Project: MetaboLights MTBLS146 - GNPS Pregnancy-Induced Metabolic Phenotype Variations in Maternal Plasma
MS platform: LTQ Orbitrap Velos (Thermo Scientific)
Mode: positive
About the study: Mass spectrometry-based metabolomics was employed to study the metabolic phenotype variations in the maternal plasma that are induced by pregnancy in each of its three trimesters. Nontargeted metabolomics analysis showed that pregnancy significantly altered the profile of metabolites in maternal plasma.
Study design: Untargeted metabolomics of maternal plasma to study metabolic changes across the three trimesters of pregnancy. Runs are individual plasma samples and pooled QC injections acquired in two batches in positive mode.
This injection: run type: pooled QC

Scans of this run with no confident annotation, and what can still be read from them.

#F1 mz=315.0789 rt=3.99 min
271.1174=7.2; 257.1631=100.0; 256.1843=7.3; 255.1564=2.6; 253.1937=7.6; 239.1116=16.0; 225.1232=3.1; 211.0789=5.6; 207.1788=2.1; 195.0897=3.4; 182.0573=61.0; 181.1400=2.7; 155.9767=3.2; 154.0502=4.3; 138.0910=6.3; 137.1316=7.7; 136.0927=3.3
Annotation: Ion formula probably C10H16N2NaO8+. This scan alone may not settle the call. Some main peaks are unassigned, so the spectrum may be mixed.

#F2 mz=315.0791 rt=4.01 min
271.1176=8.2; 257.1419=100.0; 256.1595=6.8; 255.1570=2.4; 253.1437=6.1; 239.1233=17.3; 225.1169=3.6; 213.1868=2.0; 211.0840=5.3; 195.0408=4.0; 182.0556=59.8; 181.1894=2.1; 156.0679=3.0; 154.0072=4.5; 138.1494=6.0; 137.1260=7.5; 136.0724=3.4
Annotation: Composition C10H16N2NaO8+; not identified further. This scan alone may not settle the call. Some main peaks are unassigned, so the spectrum may be mixed.

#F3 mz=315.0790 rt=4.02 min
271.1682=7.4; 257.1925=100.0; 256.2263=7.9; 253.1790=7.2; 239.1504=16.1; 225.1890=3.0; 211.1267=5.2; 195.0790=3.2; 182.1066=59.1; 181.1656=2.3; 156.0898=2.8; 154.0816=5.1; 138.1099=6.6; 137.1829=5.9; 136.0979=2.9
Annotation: Ion formula probably C10H16N2NaO8+. This scan alone may not settle the call. Some main peaks are unassigned, so the spectrum may be mixed.

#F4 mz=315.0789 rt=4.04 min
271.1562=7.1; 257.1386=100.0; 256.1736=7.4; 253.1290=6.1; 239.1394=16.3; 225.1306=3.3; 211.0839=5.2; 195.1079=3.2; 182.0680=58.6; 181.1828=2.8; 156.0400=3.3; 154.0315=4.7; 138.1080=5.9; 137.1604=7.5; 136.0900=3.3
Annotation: Ion formula probably C10H16N2NaO8+. This scan alone may not settle the call. Some main peaks are unassigned, so the spectrum may be mixed.

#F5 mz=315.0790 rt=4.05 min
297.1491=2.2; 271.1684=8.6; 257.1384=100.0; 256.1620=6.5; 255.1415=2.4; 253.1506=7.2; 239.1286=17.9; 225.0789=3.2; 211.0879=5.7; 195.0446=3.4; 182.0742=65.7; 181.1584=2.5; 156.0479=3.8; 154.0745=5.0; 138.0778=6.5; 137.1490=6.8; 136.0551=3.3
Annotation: Ion formula probably C10H16N2NaO8+. This scan alone may not settle the call. Some main peaks are unassigned, so the spectrum may be mixed.

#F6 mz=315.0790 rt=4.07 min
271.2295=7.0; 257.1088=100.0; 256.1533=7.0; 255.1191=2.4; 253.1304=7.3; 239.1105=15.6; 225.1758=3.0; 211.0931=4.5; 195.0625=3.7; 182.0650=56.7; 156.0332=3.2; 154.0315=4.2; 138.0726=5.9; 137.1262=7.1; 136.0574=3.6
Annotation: Composition C10H16N2NaO8+; not identified further. This scan alone may not settle the call. Some main peaks are unassigned, so the spectrum may be mixed.

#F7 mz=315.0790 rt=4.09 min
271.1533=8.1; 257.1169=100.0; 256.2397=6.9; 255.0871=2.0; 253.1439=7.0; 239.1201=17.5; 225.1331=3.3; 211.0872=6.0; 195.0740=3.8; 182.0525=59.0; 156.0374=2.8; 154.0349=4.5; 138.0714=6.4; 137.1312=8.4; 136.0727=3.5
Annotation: Composition C10H16N2NaO8+; not identified further. This scan alone may not settle the call. Some main peaks are unassigned, so the spectrum may be mixed.

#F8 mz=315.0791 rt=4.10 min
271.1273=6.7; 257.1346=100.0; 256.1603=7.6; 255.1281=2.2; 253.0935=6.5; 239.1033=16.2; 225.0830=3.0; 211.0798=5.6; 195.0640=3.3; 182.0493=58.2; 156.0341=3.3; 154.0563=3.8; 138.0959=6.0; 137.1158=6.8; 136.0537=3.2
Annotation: Composition C10H16N2NaO8+; not identified further. This scan alone may not settle the call. Some main peaks are unassigned, so the spectrum may be mixed.
